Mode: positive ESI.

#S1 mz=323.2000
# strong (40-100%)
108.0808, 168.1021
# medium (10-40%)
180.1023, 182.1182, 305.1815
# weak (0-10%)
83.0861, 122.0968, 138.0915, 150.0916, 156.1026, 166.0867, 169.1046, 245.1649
By mass alone: 108.0808 C7H10N+. Eluted at 201 s.

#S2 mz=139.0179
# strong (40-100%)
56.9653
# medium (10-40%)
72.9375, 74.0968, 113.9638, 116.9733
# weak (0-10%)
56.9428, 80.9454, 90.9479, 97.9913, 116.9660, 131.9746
Reads as inorganic or metal-containing ion. Estimated probability 0.80. Eluted at 194 s.

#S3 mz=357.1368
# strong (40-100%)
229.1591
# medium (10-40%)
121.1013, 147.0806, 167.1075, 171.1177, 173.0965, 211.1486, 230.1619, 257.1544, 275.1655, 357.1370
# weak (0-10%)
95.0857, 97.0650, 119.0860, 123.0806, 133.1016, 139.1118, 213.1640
C17H25O6S+; most likely C17H24O6S as [M+H]+. No structure assigned. Estimated probability 0.72. Eluted at 202 s.
Peak formulas, by exact mass: 357.1370 precursor; 275.1655 C17H23O3+ (H2O3S lost); 257.1544 C17H21O2+ (H4O4S lost); 229.1591 C16H21O+; 213.1640 C16H21+; 211.1486 C16H19+; 173.0965 C12H13O+; 171.1177 C13H15+; 167.1075 C10H15O2+; 147.0806 C10H11O+; 139.1118 C9H15O+; 133.1016 C10H13+; 123.0806 C8H11O+; 121.1013 C9H13+; 119.0860 C9H11+; 97.0650 C6H9O+; 95.0857 C7H11+

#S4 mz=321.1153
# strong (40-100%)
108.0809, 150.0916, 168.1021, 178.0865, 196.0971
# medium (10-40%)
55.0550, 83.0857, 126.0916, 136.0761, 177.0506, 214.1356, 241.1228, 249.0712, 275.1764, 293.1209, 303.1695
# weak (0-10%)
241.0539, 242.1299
Neutral losses: CO to 293.1209. By mass alone: 126.0916 C7H12NO+, 108.0809 C7H10N+, 83.0857 C6H11+, 55.0550 C4H7+. Eluted at 196 s.

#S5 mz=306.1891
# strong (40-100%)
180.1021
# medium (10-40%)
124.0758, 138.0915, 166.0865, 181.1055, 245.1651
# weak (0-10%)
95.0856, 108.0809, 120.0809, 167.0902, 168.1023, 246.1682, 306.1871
Best ion formula, uncertain: C17H25N2O3+. The selected precursor is its M+1 isotope peak. Estimated probability 0.77. Eluted at 194 s.

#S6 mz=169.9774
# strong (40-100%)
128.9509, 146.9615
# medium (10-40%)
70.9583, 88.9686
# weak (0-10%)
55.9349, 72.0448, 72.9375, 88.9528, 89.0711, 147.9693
Reads as inorganic or metal-containing ion. Estimated probability 0.80. Eluted at 190 s.

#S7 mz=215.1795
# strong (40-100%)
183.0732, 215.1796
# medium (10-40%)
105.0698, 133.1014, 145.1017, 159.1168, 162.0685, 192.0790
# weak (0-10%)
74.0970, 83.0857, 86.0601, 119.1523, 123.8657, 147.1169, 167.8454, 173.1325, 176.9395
Ion formula C16H23+; adduct and structure open. Eluted at 197 s.

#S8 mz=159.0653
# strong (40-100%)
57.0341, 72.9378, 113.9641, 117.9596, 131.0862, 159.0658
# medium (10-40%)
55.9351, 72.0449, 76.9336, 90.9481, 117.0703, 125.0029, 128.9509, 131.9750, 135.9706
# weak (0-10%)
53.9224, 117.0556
Best ion formula, uncertain: C7H11O4+. A better scan would help confirm this. Some main peaks are unassigned, so the spectrum may be mixed. Eluted at 188 s.

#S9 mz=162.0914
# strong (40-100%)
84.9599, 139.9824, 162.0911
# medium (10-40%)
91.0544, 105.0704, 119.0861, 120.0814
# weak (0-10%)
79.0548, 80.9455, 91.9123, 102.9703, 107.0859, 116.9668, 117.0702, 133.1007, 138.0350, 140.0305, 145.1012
Ion formula C10H12NO+; adduct and structure open. Eluted at 197 s.

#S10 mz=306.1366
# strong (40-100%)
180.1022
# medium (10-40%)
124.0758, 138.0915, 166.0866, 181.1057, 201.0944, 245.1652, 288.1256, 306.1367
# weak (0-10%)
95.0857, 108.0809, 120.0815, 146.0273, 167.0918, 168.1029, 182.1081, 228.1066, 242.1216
C13H24NO5S+; most likely C13H23NO5S as [M+H]+. No structure assigned. A better scan would help confirm this. Estimated probability 0.87. Eluted at 190 s.
Peak formulas, by exact mass: 306.1367 precursor; 288.1256 C13H22NO4S+ (H2O lost); 242.1216 C12H20NO2S+ (CH2O2 + H2O lost); 228.1066 C11H18NO2S+ (C2H6O3 lost); 201.0944 C10H17O2S+; 180.1022 C10H14NO2+; 168.1029 C9H14NO2+; 166.0866 C9H12NO2+; 146.0273 C5H8NO2S+; 138.0915 C8H12NO+; 124.0758 C7H10NO+; 120.0815 C8H10N+; 108.0809 C7H10N+; 95.0857 C7H11+

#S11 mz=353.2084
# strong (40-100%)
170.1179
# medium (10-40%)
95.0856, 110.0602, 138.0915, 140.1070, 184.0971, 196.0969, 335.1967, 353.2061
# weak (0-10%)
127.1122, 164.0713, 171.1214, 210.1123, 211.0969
Candidate ion formulas, none certain: C18H29N2O5+ 0.61. Top candidate: [M+H]+ of C18H28N2O5. Assuming C18H29N2O5+: main product ions: 335.1967 C18H27N2O4+, 211.0969 C11H15O4+, 210.1123 C11H16NO3+, 196.0969 C10H14NO3+, 184.0971 C9H14NO3+, 170.1179 C9H16NO2+, 140.1070 C8H14NO+, 138.0915 C8H12NO+, 110.0602 C6H8NO+, 95.0856 C7H11+. Eluted at 201 s.

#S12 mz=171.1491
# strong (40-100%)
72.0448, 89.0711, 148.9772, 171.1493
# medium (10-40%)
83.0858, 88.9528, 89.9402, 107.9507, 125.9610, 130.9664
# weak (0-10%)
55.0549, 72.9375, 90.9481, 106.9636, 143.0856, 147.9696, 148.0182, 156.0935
Best ion formula, uncertain: C9H19N2O+. Eluted at 200 s.

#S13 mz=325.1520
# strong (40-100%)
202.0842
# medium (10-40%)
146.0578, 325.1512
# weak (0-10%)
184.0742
C17H22N2NaO3+; most likely C17H22N2O3 as [M+Na]+. No structure assigned. Estimated probability 0.72. Eluted at 191 s.
Peak formulas, by exact mass: 325.1512 precursor; 202.0842 C10H13NNaO2+; 146.0578 C7H9NNaO+

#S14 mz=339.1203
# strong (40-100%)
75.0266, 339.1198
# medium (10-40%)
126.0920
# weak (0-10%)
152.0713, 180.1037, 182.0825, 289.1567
Ion formula C18H20NaO5+; adduct and structure open. Another ion of the same compound would help confirm this. Some main peaks are unassigned, so the spectrum may be mixed. Eluted at 197 s.

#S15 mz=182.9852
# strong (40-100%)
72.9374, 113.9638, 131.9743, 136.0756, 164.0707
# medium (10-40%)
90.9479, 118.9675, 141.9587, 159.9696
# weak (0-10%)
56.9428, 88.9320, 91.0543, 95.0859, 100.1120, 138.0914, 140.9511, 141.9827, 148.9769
Probably not a sample metabolite as such: iron adduct ion, FeC5H7N2O2+. A better scan would help confirm this. Estimated probability 0.92. Eluted at 193 s.

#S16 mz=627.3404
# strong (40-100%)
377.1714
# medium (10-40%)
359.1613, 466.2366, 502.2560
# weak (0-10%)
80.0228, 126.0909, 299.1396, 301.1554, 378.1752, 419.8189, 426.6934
Best ion formula, uncertain: C33H47N4O8+. Estimated probability 0.63. Eluted at 188 s.
Peak formulas, by exact mass: 502.2560 C26H36N3O7+; 466.2366 C31H32NO3+; 377.1714 C19H25N2O6+; 359.1613 C19H23N2O5+; 301.1554 C17H21N2O3+; 299.1396 C17H19N2O3+; 126.0909 C7H12NO+

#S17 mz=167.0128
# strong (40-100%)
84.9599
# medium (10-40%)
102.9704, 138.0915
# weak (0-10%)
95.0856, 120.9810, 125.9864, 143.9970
Reads as inorganic or metal-containing ion. Estimated probability 0.80. Eluted at 196 s.

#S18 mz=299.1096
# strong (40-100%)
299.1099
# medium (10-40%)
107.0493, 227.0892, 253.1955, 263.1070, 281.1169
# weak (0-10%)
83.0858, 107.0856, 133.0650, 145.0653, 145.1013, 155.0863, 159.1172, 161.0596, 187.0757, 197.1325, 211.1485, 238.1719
Tentatively 3R-[3R-(3R-Hydroxybutyryloxy)-butyryloxy)buteric acid, CC(O)CC(=O)OC(C)CC(=O)OC(C)CC(=O)O (C12H20O7, [M+Na]+). A better scan would help confirm this. Estimated probability 0.50. Eluted at 195 s.
Possible structures for C12H20O7 [M+Na]+ (probability): 0.50 3R-[3R-(3R-Hydroxybutyryloxy)-butyryloxy)buteric acid, CC(O)CC(=O)OC(C)CC(=O)OC(C)CC(=O)O; 0.03 2-[3-(4-hydroxybutanoyloxy)butanoyloxy]butanoic acid, CCC(OC(=O)CC(C)OC(=O)CCCO)C(=O)O; 0.47 not listed
Peak formulas, by exact mass: 299.1099 precursor; 227.0892 C9H16NaO5+ (C3H4O2 lost); 161.0596 C10H9O2+; 155.0863 C12H11+; 145.1013 C11H13+; 145.0653 C10H9O+; 133.0650 C9H9O+; 107.0856 C8H11+; 107.0493 C7H7O+; 83.0858 C6H11+

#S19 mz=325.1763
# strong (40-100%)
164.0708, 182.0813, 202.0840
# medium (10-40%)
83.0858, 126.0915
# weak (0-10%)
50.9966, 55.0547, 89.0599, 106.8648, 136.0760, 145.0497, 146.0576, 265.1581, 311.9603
Ion formula C19H26NaO3+; adduct and structure open. Another ion of the same compound would help confirm this. Some main peaks are unassigned, so the spectrum may be mixed. Eluted at 189 s.

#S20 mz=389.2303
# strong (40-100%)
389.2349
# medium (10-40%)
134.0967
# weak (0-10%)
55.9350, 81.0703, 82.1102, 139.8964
By mass alone: 134.0967 C9H12N+, 81.0703 C6H9+. Eluted at 201 s.

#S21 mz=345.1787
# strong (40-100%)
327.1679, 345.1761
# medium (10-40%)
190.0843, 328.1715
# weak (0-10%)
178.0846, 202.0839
Candidate ion formulas, none certain: C17H26N2NaO4+ 0.43. Neutral losses: H2O to 327.1679. Eluted at 202 s.

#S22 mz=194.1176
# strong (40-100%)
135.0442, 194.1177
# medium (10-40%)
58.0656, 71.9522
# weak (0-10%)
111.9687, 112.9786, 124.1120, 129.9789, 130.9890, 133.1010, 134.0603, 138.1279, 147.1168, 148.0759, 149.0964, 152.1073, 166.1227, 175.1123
C11H16NO2+; most likely C11H16NO2 as [M]+. No structure assigned. Estimated probability 0.77. Eluted at 194 s.
Possible structures for C11H16NO2 [M]+ (probability): 0.48 (4-carboxyphenyl)methyl-trimethylazanium, C[N+](C)(C)Cc1ccc(C(=O)O)cc1; 0.03 (3-carboxyphenyl)methyl-trimethylazanium, C[N+](C)(C)Cc1cccc(C(=O)O)c1; 0.49 not listed
Peak formulas, by exact mass: 194.1177 precursor; 166.1227 C10H16NO+ (CO lost); 152.1073 C9H14NO+ (C2H2O lost); 148.0759 C9H10NO+ (C2H6O lost); 138.1279 C9H16N+ (C2O2 lost); 135.0442 C8H7O2+ (C3H9N lost); 134.0603 C8H8NO+ (C3H8O lost); 133.1010 C10H13+ (CH3NO2 lost); 124.1120 C8H14N+ (C3H2O2 lost); 58.0656 C3H8N+

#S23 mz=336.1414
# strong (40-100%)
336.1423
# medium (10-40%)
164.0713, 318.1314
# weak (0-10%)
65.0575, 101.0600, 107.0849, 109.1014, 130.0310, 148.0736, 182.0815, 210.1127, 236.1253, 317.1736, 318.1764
Best ion formula, uncertain: C15H23NNaO6+. Estimated probability 0.74. Eluted at 199 s.
Peak formulas, by exact mass: 336.1423 precursor; 318.1314 C15H21NNaO5+ (H2O lost); 236.1253 C11H19NNaO3+; 210.1127 C11H16NO3+; 182.0815 C9H12NO3+; 164.0713 C9H10NO2+; 148.0736 C7H11NNaO+; 109.1014 C8H13+; 107.0849 C8H11+; 101.0600 C5H9O2+

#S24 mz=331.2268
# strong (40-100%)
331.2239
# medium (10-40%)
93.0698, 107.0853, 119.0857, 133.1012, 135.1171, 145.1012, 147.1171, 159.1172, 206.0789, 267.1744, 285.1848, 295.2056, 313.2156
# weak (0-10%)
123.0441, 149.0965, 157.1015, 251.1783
Neutral losses: H2O to 313.2156, 2 H2O to 295.2056, C2H6O to 285.1848. By mass alone: 159.1172 C12H15+, 157.1015 C12H13+, 149.0965 C10H13O+, 147.1171 C11H15+, 145.1012 C11H13+, 135.1171 C10H15+, 133.1012 C10H13+, 123.0441 C7H7O2+, 119.0857 C9H11+, 107.0853 C8H11+, 93.0698 C7H9+. Eluted at 200 s.

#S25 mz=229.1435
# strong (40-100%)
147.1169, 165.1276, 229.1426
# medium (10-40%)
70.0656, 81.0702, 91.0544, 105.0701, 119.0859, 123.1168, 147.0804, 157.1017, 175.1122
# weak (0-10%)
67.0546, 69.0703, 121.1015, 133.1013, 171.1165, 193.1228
Neutral losses: 3 H2O to 175.1122, CH2O2 + H2O to 165.1276. By mass alone: 165.1276 C11H17O+, 123.1168 C9H15+, 121.1015 C9H13+, 81.0702 C6H9+, 70.0656 C4H8N+, 69.0703 C5H9+, 67.0546 C5H7+. Eluted at 201 s.

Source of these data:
Sample origin: Rattus norvegicus
Mass spectrometer: Q Exactive
Preparation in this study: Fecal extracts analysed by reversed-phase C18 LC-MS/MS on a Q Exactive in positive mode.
Setting: chronic disruption of rhythms
Treatment: control diet
Material: feces
Title: ONR Primary - Rat - fecal
Repository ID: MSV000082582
